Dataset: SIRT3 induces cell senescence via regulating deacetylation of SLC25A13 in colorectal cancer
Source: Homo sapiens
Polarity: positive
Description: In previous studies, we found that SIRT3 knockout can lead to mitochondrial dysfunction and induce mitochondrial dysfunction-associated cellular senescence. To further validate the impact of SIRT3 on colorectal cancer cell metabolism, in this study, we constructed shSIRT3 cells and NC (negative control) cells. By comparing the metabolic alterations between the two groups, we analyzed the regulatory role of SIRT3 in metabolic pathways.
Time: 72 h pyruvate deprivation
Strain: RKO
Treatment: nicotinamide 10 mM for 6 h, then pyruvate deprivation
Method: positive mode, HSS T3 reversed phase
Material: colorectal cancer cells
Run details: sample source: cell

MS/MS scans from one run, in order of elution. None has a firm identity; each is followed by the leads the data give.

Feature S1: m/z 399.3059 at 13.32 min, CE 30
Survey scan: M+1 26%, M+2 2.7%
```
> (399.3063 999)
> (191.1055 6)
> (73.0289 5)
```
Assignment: Ion formula C21H44NaO5+; adduct and structure open. Another ion of the same compound would help confirm this.

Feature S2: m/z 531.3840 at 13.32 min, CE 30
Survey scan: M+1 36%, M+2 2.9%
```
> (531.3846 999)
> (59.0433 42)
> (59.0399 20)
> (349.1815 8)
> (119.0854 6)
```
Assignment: Ion formula C27H56NaO8+; adduct and structure open. Another ion of the same compound would help confirm this.

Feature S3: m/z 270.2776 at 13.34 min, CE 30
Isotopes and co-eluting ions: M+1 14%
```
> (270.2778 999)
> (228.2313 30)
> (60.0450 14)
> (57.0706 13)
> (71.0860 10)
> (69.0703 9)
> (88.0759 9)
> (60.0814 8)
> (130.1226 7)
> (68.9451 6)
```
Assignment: Ion C17H36NO+, likely [M+H]+ of C17H35NO; structure open. Class: Fatty Acyls. (p = 0.95).
Ranked candidates for C17H35NO [M+H]+: N-propyltetradecanamide, CCCCCCCCCCCCCC(=O)NCCC: 0.14; none of these: 0.86
Peak formulas, by exact mass: 270.2778 = precursor; 228.2313 = C14H30NO+ (loss of C3H6); 130.1226 = C7H16NO+ (loss of C10H20); 88.0759 = C4H10NO+ (loss of C13H26); 71.0860 = C5H11+ (loss of C12H25NO); 69.0703 = C5H9+; 60.0814 = C3H10N+; 60.0450 = C2H6NO+; 57.0706 = C4H9+

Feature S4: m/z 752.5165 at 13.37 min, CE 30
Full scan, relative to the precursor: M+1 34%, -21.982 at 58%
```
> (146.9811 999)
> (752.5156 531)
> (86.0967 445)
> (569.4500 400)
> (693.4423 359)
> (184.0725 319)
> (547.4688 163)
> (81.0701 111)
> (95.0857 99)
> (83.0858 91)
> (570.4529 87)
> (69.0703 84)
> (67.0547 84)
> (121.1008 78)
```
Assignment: Ion C40H76NNaO8P+, likely [M+Na]+ of C40H76NO8P; structure open. Class: Glycerophospholipids. (p = 0.82).
Peak formulas, by exact mass: 752.5156 = precursor; 547.4688 = C33H64NaO4+; 146.9811 = C2H5NaO4P+; 121.1008 = C9H13+; 95.0857 = C7H11+; 86.0967 = C5H12N+; 83.0858 = C6H11+; 81.0701 = C6H9+; 69.0703 = C5H9+; 67.0547 = C5H7+

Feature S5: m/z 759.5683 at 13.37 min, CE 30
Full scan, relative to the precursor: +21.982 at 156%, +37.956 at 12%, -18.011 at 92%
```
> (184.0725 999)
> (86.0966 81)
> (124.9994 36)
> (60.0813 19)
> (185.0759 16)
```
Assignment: Tentatively the lipid PC 34:2 (C42H80NO8P, [M+H]+). The selected precursor is its M+1 isotope peak. (p = 0.50)

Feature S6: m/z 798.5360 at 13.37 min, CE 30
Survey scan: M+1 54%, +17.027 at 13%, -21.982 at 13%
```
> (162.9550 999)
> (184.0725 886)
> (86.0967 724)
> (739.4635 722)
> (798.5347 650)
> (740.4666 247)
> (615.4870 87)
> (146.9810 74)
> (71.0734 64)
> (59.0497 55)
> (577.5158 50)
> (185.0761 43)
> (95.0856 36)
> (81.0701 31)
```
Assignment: Losses from the precursor: C3H9N to 739.4635. Small ions: 86.0967 C5H12N+.

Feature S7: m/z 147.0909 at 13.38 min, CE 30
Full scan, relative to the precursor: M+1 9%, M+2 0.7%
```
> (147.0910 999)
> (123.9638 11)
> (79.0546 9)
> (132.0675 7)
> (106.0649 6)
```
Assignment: Ion formula C9H11N2+; adduct and structure open. (p = 1.00).
Peak formulas, by exact mass: 147.0910 = precursor; 132.0675 = C8H8N2+•; 106.0649 = C7H8N+ (loss of C2H3N); 79.0546 = C6H7+ (loss of C3H4N2)

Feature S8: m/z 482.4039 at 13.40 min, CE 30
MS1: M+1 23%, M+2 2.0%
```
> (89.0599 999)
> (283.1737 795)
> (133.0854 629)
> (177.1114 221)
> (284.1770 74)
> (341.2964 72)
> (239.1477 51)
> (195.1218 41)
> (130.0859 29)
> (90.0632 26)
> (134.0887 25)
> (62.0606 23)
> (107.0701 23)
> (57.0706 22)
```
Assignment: Ion C25H56NO7+, likely [M+NH4]+ of C25H52O7; structure open. Class: Organooxygen compounds. (p = 0.88).
Ranked candidates for C25H52O7 [M+NH4]+: CCCCCCCCCCCCCOCCOCCOCCOCCOCCOCCO: 0.27; CCCCCCCCCCCC(C)OCCOCCOCCOCCOCCOCCO (in silico): 0.08; none of these: 0.65
Peak formulas, by exact mass: 283.1737 = C12H27O7+ (loss of C13H29N); 239.1477 = C10H23O6+; 195.1218 = C8H19O5+
